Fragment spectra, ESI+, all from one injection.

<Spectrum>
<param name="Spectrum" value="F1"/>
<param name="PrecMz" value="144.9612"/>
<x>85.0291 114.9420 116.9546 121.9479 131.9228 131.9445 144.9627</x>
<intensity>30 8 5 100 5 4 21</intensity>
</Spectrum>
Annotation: Reads as inorganic or metal-containing ion. (p = 0.80). Elutes at 7.9 min.

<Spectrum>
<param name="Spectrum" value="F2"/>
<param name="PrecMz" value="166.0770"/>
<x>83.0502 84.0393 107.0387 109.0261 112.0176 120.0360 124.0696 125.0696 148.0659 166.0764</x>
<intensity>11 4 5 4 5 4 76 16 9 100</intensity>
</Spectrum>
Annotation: Neutral losses: H2O to 148.0659. Elutes at 8.1 min.

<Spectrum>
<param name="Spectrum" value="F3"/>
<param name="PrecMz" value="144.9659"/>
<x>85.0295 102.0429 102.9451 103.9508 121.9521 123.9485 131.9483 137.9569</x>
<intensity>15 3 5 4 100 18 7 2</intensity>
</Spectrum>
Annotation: Reads as inorganic or metal-containing ion. (p = 0.80). Elutes at 8.3 min.

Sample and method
Species named by the depositors: Escherichia coli
MS platform: maXis 4G
Study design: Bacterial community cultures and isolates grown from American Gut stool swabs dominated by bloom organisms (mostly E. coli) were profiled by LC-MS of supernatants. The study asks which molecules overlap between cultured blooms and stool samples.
Extract: solid-phase extraction, methanol eluate
Material: culture supernatant
Medium: tryptic soy broth
Data set: AMG Bloom Attack
Keywords: bacteria, cultures, bloom
